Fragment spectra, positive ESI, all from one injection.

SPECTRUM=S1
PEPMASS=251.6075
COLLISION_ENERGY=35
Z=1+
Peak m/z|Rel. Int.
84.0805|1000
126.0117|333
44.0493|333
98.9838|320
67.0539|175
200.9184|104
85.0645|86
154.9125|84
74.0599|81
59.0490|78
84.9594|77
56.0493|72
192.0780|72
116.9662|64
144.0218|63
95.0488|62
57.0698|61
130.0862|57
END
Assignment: No confident formula. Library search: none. It comes off at 5.5 min.

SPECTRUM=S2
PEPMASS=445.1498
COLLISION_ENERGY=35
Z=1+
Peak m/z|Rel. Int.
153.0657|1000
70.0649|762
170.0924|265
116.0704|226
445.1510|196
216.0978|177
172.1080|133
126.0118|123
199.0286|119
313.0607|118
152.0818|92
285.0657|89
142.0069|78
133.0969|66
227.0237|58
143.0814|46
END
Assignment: No confident formula. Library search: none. It comes off at 5.5 min.

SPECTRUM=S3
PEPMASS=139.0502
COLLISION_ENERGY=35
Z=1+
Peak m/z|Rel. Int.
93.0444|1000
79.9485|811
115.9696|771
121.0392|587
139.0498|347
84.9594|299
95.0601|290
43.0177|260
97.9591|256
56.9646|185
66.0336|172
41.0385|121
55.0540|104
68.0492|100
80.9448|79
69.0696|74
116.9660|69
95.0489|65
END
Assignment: [M+H]+ of C6H6N2O2; best candidate, uncertain: Urocanic acid, O=C(O)C=Cc1cnc[nH]1. Estimated probability 0.56. It comes off at 1.4 min.
Fragment ions: m/z 139.0498 C6H7N2O2+ precursor | m/z 121.0392 C6H5N2O+ | m/z 95.0601 C5H7N2+ | m/z 93.0444 C5H5N2+ | m/z 68.0492 C4H6N+ | m/z 66.0336 C4H4N+ | m/z 55.0540 C4H7+ | m/z 43.0177 C2H3O+ | m/z 41.0385 C3H5+
Chance of each structure for C6H6N2O2 [M+H]+: Urocanic acid, O=C(O)C=Cc1cnc[nH]1, p=56% | 2-(1H-pyrimidin-6-ylidene)acetic acid, O=C(O)C=C1C=CN=CN1, p=13% | 2-(2H-pyrimidin-5-ylidene)acetic acid, O=C(O)C=C1C=NCN=C1, p=11% | 1H-1,4-diazepine-2-carboxylic acid, O=C(O)C1=CN=CC=CN1, p=3% | not listed, p=17%

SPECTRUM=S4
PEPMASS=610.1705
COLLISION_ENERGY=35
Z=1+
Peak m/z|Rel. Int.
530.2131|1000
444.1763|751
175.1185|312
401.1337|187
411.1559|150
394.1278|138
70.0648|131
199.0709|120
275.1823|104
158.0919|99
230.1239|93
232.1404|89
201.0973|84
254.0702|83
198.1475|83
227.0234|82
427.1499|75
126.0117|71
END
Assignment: Neutral losses: SO3 to 530.2131. No confident formula. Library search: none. It comes off at 5.5 min.

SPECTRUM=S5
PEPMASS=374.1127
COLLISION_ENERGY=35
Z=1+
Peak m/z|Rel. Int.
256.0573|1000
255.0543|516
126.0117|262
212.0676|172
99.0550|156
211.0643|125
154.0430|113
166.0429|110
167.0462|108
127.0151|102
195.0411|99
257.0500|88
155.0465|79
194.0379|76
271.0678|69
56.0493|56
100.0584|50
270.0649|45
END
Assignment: Best ion formula, uncertain: C13H20N5O6S+. This ion alone may not settle the call. Estimated probability 0.83. It comes off at 5.7 min.
Fragment ions: m/z 270.0649 C9H12N5O3S+ | m/z 257.0500 C8H9N4O6+ | m/z 255.0543 C9H11N4O3S+ | m/z 212.0676 C10H12O5+• | m/z 211.0643 C8H11N4OS+ | m/z 194.0379 C8H8N3OS+ | m/z 166.0429 C7H8N3S+ | m/z 154.0430 C6H8N3S+ | m/z 126.0117 C4H4N3S+ | m/z 99.0550 C4H7N2O+ | m/z 56.0493 C3H6N+

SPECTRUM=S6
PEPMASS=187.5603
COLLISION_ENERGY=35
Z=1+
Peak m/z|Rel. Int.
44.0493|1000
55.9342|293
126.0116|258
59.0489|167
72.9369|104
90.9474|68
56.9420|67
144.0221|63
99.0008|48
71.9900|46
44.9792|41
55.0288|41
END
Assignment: No confident formula. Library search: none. The spectrum may be mixed. It comes off at 5.1 min.

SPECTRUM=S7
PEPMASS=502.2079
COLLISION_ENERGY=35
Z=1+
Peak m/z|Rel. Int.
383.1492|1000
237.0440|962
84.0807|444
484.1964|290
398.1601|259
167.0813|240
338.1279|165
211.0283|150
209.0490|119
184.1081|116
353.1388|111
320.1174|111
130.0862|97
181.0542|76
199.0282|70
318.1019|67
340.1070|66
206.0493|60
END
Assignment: Best ion formula, uncertain: C19H32N7O7S+. Estimated probability 0.71. It comes off at 5.6 min.
Fragment ions: m/z 484.1964 C19H30N7O6S+ | m/z 398.1601 C15H24N7O4S+ | m/z 383.1492 C15H23N6O4S+ | m/z 353.1388 C14H21N6O3S+ | m/z 340.1070 C13H18N5O4S+ | m/z 338.1279 C14H20N5O3S+ | m/z 320.1174 C14H18N5O2S+ | m/z 209.0490 C8H9N4OS+ | m/z 206.0493 C8H8N5S+ | m/z 184.1081 C8H14N3O2+ | m/z 181.0542 C7H9N4S+ | m/z 167.0813 C8H11N2O2+ | m/z 130.0862 C6H12NO2+ | m/z 84.0807 C5H10N+
Chance of each structure for C19H31N7O7S [M+H]+: CC(N)C(NC(=O)C(=NOC(C)(C)C(=O)O)c1csc(N)n1)C(=O)NCCCCC(N)C(=O)O (in silico), p=12% | CC(N)C(NC(=O)C(=NOC(C)(C)C(=O)O)c1csc(N)n1)C(=O)NC(CCCCN)C(=O)O (in silico), p=4% | not listed, p=84%

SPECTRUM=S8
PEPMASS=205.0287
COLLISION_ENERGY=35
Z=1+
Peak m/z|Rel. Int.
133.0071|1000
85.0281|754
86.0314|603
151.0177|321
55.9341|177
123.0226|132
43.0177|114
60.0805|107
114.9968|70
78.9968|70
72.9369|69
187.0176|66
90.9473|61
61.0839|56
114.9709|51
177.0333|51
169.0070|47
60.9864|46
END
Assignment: No confident formula. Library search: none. It comes off at 1.5 min.

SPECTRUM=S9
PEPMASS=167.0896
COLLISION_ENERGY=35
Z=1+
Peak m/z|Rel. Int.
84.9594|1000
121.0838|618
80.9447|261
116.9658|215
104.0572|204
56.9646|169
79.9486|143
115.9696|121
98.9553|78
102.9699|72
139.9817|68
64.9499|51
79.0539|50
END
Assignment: The ion is C9H12NO2+. What was isolated is the M+1 isotope of that ion. It comes off at 5.1 min.

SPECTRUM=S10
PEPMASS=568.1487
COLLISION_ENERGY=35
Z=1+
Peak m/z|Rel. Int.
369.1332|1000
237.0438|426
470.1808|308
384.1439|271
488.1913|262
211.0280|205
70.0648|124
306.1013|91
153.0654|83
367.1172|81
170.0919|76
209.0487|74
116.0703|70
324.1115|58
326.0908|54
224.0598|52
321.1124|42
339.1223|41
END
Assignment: Neutral losses: SO3 to 488.1913. No confident formula. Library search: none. It comes off at 5.5 min.

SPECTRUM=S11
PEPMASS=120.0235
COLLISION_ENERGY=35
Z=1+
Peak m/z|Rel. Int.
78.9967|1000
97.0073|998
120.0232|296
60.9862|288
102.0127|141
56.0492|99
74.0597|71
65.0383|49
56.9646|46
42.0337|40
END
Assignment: Neutral losses: H2O to 102.0127. No confident formula. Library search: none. It comes off at 1.9 min.

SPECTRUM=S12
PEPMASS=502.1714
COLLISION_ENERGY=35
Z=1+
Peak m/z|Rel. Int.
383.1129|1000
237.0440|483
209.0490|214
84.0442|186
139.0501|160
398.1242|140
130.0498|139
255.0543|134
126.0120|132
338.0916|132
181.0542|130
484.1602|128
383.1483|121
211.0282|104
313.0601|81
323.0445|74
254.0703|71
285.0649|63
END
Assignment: Neutral losses: H2O to 484.1602. No confident formula. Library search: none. It comes off at 5.7 min.

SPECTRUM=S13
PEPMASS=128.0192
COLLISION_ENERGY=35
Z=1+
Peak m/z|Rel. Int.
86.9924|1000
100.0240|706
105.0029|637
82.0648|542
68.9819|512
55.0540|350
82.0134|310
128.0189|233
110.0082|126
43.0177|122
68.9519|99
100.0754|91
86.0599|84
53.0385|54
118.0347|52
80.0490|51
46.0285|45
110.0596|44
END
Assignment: Neutral losses: H2O to 110.0082, CO to 100.0240, CH2O2 to 82.0134. No confident formula. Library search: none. It comes off at 4.8 min.

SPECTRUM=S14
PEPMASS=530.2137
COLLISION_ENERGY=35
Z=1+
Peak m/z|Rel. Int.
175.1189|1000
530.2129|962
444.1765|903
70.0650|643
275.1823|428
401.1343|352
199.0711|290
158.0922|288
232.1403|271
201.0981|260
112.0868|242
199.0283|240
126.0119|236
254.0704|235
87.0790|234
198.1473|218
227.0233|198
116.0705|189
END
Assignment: No confident formula. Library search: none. It comes off at 5.5 min.

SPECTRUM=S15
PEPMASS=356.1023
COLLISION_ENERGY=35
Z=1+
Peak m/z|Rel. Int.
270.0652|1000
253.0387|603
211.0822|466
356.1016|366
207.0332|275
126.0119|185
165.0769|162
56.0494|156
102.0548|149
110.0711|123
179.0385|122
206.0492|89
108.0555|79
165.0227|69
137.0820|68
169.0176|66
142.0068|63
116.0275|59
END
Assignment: C13H18N5O5S+; most likely C13H17N5O5S as [M+H]+. No structure assigned. Estimated probability 0.84. It comes off at 5.8 min.
Fragment ions: m/z 356.1016 C13H18N5O5S+ precursor | m/z 270.0652 C9H12N5O3S+ | m/z 253.0387 C9H9N4O3S+ | m/z 211.0822 C8H11N4O3+ | m/z 207.0332 C8H7N4OS+ | m/z 206.0492 C8H8N5S+ | m/z 179.0385 C7H7N4S+ | m/z 169.0176 C5H5N4OS+ | m/z 165.0769 C7H9N4O+ | m/z 165.0227 C6H5N4S+ | m/z 142.0068 C4H4N3OS+ | m/z 137.0820 C6H9N4+ | m/z 126.0119 C4H4N3S+ | m/z 116.0275 C3H6N3S+ | m/z 110.0711 C5H8N3+ | m/z 108.0555 C5H6N3+ | m/z 102.0548 C4H8NO2+ | m/z 56.0494 C3H6N+
Chance of each structure for C13H17N5O5S [M+H]+: CC1NC(=O)C1NC(=O)C(=NOC(C)(C)C(=O)O)c1csc(N)n1, p=48% | CC1C(NC(=O)C(=N)c2csc(N)n2)C(=O)N1OC(=O)C(C)(C)O, p=8% | not listed, p=44%

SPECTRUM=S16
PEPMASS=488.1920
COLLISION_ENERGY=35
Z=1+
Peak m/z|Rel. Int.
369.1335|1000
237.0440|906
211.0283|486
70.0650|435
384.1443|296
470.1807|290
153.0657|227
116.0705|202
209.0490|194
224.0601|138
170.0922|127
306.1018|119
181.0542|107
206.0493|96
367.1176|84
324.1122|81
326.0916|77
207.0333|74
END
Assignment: Neutral losses: H2O to 470.1807. No confident formula. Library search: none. It comes off at 5.5 min.

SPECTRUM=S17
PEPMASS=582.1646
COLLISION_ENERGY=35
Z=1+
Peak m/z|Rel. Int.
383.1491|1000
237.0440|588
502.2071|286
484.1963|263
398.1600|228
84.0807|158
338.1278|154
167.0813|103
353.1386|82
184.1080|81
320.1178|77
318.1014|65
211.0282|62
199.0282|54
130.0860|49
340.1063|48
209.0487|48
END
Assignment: [M+H]+ of C19H31N7O10S2; best candidate, uncertain: aztreonyl-lysine, CC(NS(=O)(=O)O)C(NC(=O)C(=NOC(C)(C)C(=O)O)c1csc(N)n1)C(=O)NCCCCC(N)C(=O)O. Estimated probability 0.55. It comes off at 5.7 min.
Fragment ions: m/z 502.2071 C19H32N7O7S+ | m/z 484.1963 C19H30N7O6S+ | m/z 398.1600 C15H24N7O4S+ | m/z 383.1491 C15H23N6O4S+ | m/z 353.1386 C14H21N6O3S+ | m/z 340.1063 C13H18N5O4S+ | m/z 338.1278 C14H20N5O3S+ | m/z 318.1014 C14H16N5O2S+ | m/z 209.0487 C8H9N4OS+ | m/z 184.1080 C8H14N3O2+ | m/z 167.0813 C8H11N2O2+ | m/z 130.0860 C6H12NO2+ | m/z 84.0807 C5H10N+
Chance of each structure for C19H31N7O10S2 [M+H]+: aztreonyl-lysine, CC(NS(=O)(=O)O)C(NC(=O)C(=NOC(C)(C)C(=O)O)c1csc(N)n1)C(=O)NCCCCC(N)C(=O)O, p=55% | not listed, p=45%

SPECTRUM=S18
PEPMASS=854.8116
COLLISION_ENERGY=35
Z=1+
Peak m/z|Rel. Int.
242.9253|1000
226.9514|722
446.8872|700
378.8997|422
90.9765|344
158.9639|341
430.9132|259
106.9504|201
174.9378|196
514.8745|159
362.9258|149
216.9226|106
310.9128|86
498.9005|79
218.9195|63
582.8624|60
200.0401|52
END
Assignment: Likely salt cluster ion: C12H12O24Na12K+. Estimated probability 0.93. It comes off at 1.0 min.

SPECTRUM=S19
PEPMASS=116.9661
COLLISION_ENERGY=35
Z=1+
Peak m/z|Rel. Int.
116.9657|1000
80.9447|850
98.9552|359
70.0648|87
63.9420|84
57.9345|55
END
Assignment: Likely inorganic or metal-containing ion. Estimated probability 0.80. It comes off at 2.4 min.

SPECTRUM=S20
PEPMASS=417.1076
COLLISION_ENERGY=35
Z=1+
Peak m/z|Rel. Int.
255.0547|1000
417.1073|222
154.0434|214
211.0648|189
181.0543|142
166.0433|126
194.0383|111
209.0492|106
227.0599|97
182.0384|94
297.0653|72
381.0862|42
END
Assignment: Best ion formula, uncertain: C15H21N4O8S+. Estimated probability 0.67. It comes off at 5.7 min.
Fragment ions: m/z 417.1073 C15H21N4O8S+ precursor | m/z 381.0862 C15H17N4O6S+ | m/z 255.0547 C9H11N4O3S+ | m/z 227.0599 C8H11N4O2S+ | m/z 211.0648 C8H11N4OS+ | m/z 209.0492 C8H9N4OS+ | m/z 194.0383 C8H8N3OS+ | m/z 182.0384 C7H8N3OS+ | m/z 181.0543 C7H9N4S+ | m/z 166.0433 C7H8N3S+ | m/z 154.0434 C6H8N3S+

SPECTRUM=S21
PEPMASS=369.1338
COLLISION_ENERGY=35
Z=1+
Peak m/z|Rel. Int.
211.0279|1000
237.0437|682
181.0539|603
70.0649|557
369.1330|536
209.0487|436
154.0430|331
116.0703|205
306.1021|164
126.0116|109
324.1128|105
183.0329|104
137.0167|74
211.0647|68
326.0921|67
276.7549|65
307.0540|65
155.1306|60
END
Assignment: No confident formula. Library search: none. It comes off at 5.5 min.

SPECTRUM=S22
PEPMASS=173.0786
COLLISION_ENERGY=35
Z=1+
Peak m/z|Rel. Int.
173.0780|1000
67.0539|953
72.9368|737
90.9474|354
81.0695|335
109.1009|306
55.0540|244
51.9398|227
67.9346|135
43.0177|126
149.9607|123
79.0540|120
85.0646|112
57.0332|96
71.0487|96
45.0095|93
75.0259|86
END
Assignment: Best ion formula, uncertain: C6H14NaO4+. This spectrum alone may not be enough to confirm it. Estimated probability 0.63. It comes off at 0.9 min.
Fragment ions: m/z 173.0780 C6H14NaO4+ precursor | m/z 85.0646 C5H9O+ | m/z 81.0695 C6H9+ | m/z 79.0540 C6H7+ | m/z 71.0487 C4H7O+ | m/z 67.0539 C5H7+ | m/z 57.0332 C3H5O+ | m/z 55.0540 C4H7+ | m/z 43.0177 C2H3O+

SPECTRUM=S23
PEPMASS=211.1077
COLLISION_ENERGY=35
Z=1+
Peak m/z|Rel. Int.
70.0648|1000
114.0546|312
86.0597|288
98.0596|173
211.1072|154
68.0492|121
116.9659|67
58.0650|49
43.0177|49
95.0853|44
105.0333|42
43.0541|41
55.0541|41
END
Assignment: Tentatively Cyclic-Pro-hyp, O=C1C2CC(O)CN2C(=O)C2CCCN12 or a related isomer (C10H14N2O3, [M+H]+). Class: Carboxylic acids and derivatives. Estimated probability 0.57. It comes off at 5.3 min.
Fragment ions: m/z 211.1072 C10H15N2O3+ precursor | m/z 114.0546 C5H8NO2+ | m/z 105.0333 C7H5O+ | m/z 98.0596 C5H8NO+ | m/z 95.0853 C7H11+ | m/z 86.0597 C4H8NO+ | m/z 70.0648 C4H8N+ | m/z 68.0492 C4H6N+ | m/z 58.0650 C3H8N+ | m/z 55.0541 C4H7+ | m/z 43.0541 C3H7+ | m/z 43.0177 C2H3O+
Chance of each structure for C10H14N2O3 [M+H]+: Cyclic-Pro-hyp, O=C1C2CC(O)CN2C(=O)C2CCCN12, p=57% | not listed, p=43%

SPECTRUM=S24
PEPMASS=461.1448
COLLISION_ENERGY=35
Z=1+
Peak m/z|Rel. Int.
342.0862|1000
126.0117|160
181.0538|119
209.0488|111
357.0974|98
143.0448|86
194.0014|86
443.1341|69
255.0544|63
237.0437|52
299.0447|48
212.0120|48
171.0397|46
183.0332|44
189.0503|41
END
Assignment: No confident formula. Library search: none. It comes off at 5.7 min.

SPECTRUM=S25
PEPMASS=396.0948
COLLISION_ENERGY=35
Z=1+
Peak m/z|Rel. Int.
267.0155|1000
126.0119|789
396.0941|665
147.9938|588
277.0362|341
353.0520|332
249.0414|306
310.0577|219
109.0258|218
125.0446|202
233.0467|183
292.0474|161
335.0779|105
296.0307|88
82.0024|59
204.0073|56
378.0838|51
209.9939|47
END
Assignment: Tentatively CC(N)C(NC(=O)C(=NOC(C)(C)C(=O)O)c1csc(N)n1)C(=O)O or a related isomer (C13H19N5O6S, [M+Na]+). Class: Carboxylic acids and derivatives. Estimated probability 0.52. It comes off at 5.8 min.
Fragment ions: m/z 396.0941 C13H19N5NaO6S+ precursor | m/z 378.0838 C13H17N5NaO5S+ | m/z 353.0520 C11H14N4NaO6S+ | m/z 335.0779 C12H16N4NaO4S+ | m/z 310.0577 C9H13N5NaO4S+ | m/z 296.0307 C9H11N3NaO5S+ | m/z 292.0474 C9H11N5NaO3S+ | m/z 277.0362 C9H10N4NaO3S+ | m/z 267.0155 C7H8N4NaO4S+ | m/z 209.9939 C5H5N3NaO3S+ | m/z 147.9938 C4H3N3NaS+ | m/z 126.0119 C4H4N3S+ | m/z 109.0258 C4H6NaO2+
Chance of each structure for C13H19N5O6S [M+Na]+: CC(N)C(NC(=O)C(=NOC(C)(C)C(=O)O)c1csc(N)n1)C(=O)O, p=43% | not listed, p=57%

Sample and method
Organism: Homo sapiens
Acquired on: Thermo Orbitrap Fusion Lumos Tribrid
Time: day 28 after CAR T infusion
Method: reversed-phase positive
Treatment: CD19 CAR T cell therapy
Material: bone marrow serum
Clinical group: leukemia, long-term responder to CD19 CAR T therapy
Sample metadata: sample source: Bone marrow serum
Project: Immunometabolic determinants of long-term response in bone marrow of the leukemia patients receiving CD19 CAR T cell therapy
